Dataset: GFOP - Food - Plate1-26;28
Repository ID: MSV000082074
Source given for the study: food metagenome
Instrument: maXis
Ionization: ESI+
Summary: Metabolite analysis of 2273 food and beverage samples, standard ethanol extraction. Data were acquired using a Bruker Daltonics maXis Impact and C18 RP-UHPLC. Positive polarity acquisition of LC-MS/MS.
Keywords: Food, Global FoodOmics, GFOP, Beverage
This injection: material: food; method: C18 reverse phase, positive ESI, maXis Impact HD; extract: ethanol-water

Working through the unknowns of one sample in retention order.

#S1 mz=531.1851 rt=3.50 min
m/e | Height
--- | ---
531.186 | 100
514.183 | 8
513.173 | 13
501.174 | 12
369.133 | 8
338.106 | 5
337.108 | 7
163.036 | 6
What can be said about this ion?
Tentatively Clemastanin A, COc1cc(C2Oc3c(OC4OC(CO)C(O)C(O)C4O)cc(CCCO)cc3C2CO)ccc1O or a related isomer (C25H32O11, [M+Na]+). (p = 0.52).
Assigned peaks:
- 163.036: C7H8NaO3+
- 369.133: C21H21O6+
- 501.174: C24H30NaO10+ (loss of CH2O)
- 513.173: C25H30NaO10+ (loss of H2O)
- 531.186: precursor
Candidates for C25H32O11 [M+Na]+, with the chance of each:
- Clemastanin A, COc1cc(C2Oc3c(OC4OC(CO)C(O)C(O)C4O)cc(CCCO)cc3C2CO)ccc1O: 0.06
- Massonianoside D, COc1cc(C2Oc3c(O)cc(CCCO)cc3C2CO)ccc1OC1OC(CO)C(O)C(O)C1O: 0.05
- none of these: 0.89

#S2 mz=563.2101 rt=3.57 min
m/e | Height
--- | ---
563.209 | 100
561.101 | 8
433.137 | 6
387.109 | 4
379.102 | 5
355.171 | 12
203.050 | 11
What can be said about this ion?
Best ion formula, uncertain: C26H36NaO12+. (p = 0.72).
Assigned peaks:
- 355.171: C16H28NaO7+
- 379.102: C18H19O9+
- 563.209: precursor

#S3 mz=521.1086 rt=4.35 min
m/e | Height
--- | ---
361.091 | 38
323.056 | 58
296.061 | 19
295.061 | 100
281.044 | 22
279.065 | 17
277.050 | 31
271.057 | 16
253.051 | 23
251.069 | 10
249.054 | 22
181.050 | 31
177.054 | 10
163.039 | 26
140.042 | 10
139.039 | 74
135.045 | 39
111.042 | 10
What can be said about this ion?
Likely formula C27H20O11 ([M+H]+, ion C27H21O11+). (p = 0.95).
Assigned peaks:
- 135.045: C8H7O2+
- 139.039: C7H7O3+
- 163.039: C9H7O3+
- 181.050: C9H9O4+
- 249.054: C16H9O3+
- 251.069: C16H11O3+
- 277.050: C17H9O4+
- 279.065: C17H11O4+
- 281.044: C16H9O5+
- 323.056: C18H11O6+
Candidates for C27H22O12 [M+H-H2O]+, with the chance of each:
- Lithospermic acid, O=C(C=Cc1ccc(O)c2c1C(C(=O)O)C(c1ccc(O)c(O)c1)O2)OC(Cc1ccc(O)c(O)c1)C(=O)O: 0.09
- O=C(O)C=Cc1ccc(O)c2c1C(C(=O)OC(Cc1ccc(O)c(O)c1)C(=O)O)C(c1ccc(O)c(O)c1)O2: 0.08
- none of these: 0.83

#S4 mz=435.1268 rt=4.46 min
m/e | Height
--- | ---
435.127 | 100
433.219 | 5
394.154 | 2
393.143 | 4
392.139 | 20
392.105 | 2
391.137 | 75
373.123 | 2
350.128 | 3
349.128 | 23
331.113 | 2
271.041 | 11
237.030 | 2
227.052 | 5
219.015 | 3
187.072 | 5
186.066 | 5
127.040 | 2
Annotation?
Likely formula C19H24O10 ([M+Na]+, ion C19H24NaO10+). A better scan would help confirm this. (p = 0.92).
Assigned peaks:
- 227.052: C8H12NaO6+
- 349.128: C18H21O7+ (loss of CH3NaO3)
- 391.137: C18H24NaO8+ (loss of CO2)
- 435.127: precursor
Candidates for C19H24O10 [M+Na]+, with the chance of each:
- C=CCc1ccc(OC2OC(COC(=O)CC(=O)O)C(O)C(O)C2O)c(OC)c1: 0.31
- none of these: 0.69

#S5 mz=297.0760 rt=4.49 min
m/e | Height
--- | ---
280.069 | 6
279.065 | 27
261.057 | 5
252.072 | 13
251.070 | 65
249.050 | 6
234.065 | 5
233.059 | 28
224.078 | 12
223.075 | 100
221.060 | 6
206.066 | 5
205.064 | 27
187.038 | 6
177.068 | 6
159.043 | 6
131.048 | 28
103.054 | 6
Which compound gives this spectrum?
Composition C17H13O5+; not identified further. (p = 1.00).
Assigned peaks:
- 103.054: C8H7+
- 205.064: C15H9O+ (loss of C2H4O4)
- 221.060: C15H9O2+ (loss of C2H4O3)
- 223.075: C15H11O2+ (loss of C2H2O3)
- 233.059: C16H9O2+ (loss of CH2O2 + H2O)
- 251.070: C16H11O3+ (loss of CH2O2)
- 279.065: C17H11O4+ (loss of H2O)
Candidates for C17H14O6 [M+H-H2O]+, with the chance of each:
- salvianolic acid F, O=C(O)C=Cc1ccc(O)c(O)c1C=Cc1ccc(O)c(O)c1: 0.30
- O=C(O)C(C=Cc1ccc(O)c(O)c1)=Cc1ccc(O)c(O)c1: 0.09
- none of these: 0.61

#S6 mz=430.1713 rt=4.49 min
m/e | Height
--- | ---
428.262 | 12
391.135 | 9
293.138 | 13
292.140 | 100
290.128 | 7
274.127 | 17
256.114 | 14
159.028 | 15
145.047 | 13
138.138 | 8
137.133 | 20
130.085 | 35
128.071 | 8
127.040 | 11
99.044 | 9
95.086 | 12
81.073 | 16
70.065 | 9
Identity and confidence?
Best ion formula, uncertain: C19H28NO10+. This ion alone may not settle the call. (p = 0.84).
Assigned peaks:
- 95.086: C7H11+
- 99.044: C5H7O2+
- 127.040: C6H7O3+
- 137.133: C10H17+
- 292.140: C12H22NO7+
- 293.138: C16H21O5+

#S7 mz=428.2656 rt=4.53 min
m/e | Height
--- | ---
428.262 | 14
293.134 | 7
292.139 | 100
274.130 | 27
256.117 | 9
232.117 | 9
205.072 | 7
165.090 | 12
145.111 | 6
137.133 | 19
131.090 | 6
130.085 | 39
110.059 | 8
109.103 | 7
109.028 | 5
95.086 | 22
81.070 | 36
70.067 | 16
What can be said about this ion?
Best ion formula, uncertain: C22H38NO7+. (p = 0.58).
Assigned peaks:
- 81.070: C6H9+
- 95.086: C7H11+
- 109.028: C6H5O2+
- 137.133: C10H17+
- 165.090: C10H13O2+
- 232.117: C10H18NO5+
- 274.130: C12H20NO6+
- 292.139: C12H22NO7+
- 428.262: precursor

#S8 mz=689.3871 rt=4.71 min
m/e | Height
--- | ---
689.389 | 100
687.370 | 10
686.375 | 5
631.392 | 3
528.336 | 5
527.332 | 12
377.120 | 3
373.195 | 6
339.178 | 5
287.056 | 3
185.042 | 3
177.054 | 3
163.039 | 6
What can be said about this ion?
Best ion formula, uncertain: C36H58NaO11+. (p = 0.79).
Assigned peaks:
- 163.039: C9H7O3+
- 177.054: C10H9O3+
- 185.042: C6H10NaO5+
- 339.178: C16H28NaO6+
- 373.195: C29H25+
- 377.120: C17H22NaO8+
- 527.332: C30H48NaO6+
- 689.389: precursor

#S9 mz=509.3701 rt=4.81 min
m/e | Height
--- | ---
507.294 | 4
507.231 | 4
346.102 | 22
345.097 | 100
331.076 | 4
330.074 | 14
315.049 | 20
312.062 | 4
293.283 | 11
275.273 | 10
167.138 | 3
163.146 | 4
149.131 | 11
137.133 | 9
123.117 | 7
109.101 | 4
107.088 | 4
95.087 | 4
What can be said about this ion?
Low-mass fragments fit 137.133 C10H17+, 123.117 C9H15+.

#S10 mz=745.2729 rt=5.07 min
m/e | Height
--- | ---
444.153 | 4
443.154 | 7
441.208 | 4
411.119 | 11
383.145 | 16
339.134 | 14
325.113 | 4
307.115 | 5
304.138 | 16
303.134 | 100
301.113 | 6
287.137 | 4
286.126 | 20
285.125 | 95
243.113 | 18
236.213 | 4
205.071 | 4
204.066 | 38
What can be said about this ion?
Likely formula C38H40N4O12 ([M+H]+, ion C38H41N4O12+). Likely class: Tetrapyrroles and derivatives. (p = 0.80).
Assigned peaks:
- 204.066: C11H10NO3+
- 243.113: C14H15N2O2+
- 285.125: C16H17N2O3+
- 301.113: C10H21O10+
- 303.134: C16H19N2O4+
- 339.134: C19H19N2O4+
- 411.119: C21H19N2O7+
- 443.154: C20H27O11+
Candidates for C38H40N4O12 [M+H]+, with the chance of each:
- COC(=O)C1C(=O)c2c([nH]c(Cc3[nH]c(C=O)c(C)c3CCOC(=O)CC(=O)O)c2C)C1c1[nH]c(C=C2NC(=O)C(C3CO3)=C2C)c(C)c1CCC(=O)O (in silico): 0.19
- none of these: 0.81

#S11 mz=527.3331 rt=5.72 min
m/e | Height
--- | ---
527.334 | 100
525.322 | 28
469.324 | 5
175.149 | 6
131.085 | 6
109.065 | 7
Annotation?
Composition C30H48NaO6+; not identified further. A better scan would help confirm this.

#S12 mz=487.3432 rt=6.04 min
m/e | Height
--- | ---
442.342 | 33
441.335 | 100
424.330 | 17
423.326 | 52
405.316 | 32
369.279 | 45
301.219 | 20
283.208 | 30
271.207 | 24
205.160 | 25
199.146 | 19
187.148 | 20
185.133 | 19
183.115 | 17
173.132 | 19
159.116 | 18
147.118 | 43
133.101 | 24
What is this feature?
Losses from the precursor: CH2O2 + H2O to 423.326. Low-mass fragments fit 147.118 C11H15+, 133.101 C10H13+.

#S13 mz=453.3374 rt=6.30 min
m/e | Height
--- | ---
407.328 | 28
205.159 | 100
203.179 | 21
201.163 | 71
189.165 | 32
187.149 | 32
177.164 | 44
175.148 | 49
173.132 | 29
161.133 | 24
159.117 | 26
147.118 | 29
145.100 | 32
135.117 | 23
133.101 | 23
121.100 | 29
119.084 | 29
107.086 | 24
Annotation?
Tentatively C=C(C)C1CCC2(C(=O)O)CCC3(C)C(CCC4C5(C)CCC(=O)C(C)(C)C5C(O)CC43C)C12 or a related isomer (C30H46O4, [M+H-H2O]+). Likely class: Prenol lipids. (p = 0.54).
Assigned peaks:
- 107.086: C8H11+
- 133.101: C10H13+
- 135.117: C10H15+
- 145.100: C11H13+
- 147.118: C11H15+
- 159.117: C12H15+
- 161.133: C12H17+
- 173.132: C13H17+
- 175.148: C13H19+
- 177.164: C13H21+
- 187.149: C14H19+
- 189.165: C14H21+
- 201.163: C15H21+
- 203.179: C15H23+
- 205.159: C14H21O+
Candidates, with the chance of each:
- C=C(C)C1CCC2(C(=O)O)CCC3(C)C(CCC4C5(C)CCC(=O)C(C)(C)C5C(O)CC43C)C12 as [M+H-H2O]+: 0.33
- CC(C)C1C2CC3(CCC4(C)C(=CCC5C6(C)CCC(=O)C(C)(C)C6CCC54C)C13)C(=O)O2 as [M+H]+: 0.04
- none of these: 0.63

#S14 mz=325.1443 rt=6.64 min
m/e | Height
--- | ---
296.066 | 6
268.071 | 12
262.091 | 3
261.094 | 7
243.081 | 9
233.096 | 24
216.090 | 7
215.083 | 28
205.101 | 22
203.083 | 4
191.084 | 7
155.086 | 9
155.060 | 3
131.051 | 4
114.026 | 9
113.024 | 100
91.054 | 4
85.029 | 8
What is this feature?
Likely formula C20H20O4 ([M+H]+, ion C20H21O4+). (p = 0.85).
Assigned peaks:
- 85.029: C4H5O2+
- 91.054: C7H7+
- 113.024: C5H5O3+
- 155.086: C12H11+
- 205.101: C16H13+
- 233.096: C17H13O+ (loss of C3H8O3)
- 243.081: C18H11O+ (loss of C2H10O3)
Candidates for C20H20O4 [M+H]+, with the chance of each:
- dimethyl 3,4-diphenylcyclobutane-1,2-dicarboxylate, COC(=O)C1C(C(=O)OC)C(c2ccccc2)C1c1ccccc1: 0.43
- COC(=O)C=CC1(OC)OC(c2ccccc2)C1c1ccccc1: 0.08
- dimethyl 2,4-diphenylcyclobutane-1,3-dicarboxylate, COC(=O)C1C(c2ccccc2)C(C(=O)OC)C1c1ccccc1: 0.05
- none of these: 0.44

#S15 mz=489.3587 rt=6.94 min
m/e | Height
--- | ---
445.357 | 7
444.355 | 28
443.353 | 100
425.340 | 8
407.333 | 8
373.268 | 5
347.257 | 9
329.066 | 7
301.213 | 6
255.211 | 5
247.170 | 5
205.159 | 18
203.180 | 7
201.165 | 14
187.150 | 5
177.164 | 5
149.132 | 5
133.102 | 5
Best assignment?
Tentatively Asiatic Acid, CC1CCC2(C(=O)O)CCC3(C)C(=CCC4C5(C)CC(O)C(O)C(C)(CO)C5CCC43C)C2C1C or a related isomer (C30H48O5, [M+H]+). Likely class: Prenol lipids. (p = 0.58).
Assigned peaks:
- 133.102: C10H13+
- 149.132: C11H17+
- 177.164: C13H21+
- 203.180: C15H23+
- 205.159: C14H21O+
- 247.170: C16H23O2+
- 255.211: C19H27+
- 347.257: C22H35O3+
- 425.340: C29H45O2+ (loss of CH2O2 + H2O)
- 443.353: C29H47O3+ (loss of CH2O2)
Candidates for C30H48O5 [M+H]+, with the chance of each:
- Asiatic Acid, CC1CCC2(C(=O)O)CCC3(C)C(=CCC4C5(C)CC(O)C(O)C(C)(CO)C5CCC43C)C2C1C: 0.27
- bayogenin, CC1(C)CCC2(C(=O)O)CCC3(C)C(=CCC4C5(C)CC(O)C(O)C(C)(CO)C5CCC43C)C2C1: 0.22
- euscaphic acid, CC1CCC2(C(=O)O)CCC3(C)C(=CCC4C5(C)CC(O)C(O)C(C)(C)C5CCC43C)C2C1(C)O: 0.17
- CC1C(O)CC2(C(=O)O)CCC3(C)C(=CCC4C5(C)CC(O)C(O)C(C)(C)C5CCC43C)C2C1C: 0.04
- none of these: 0.30
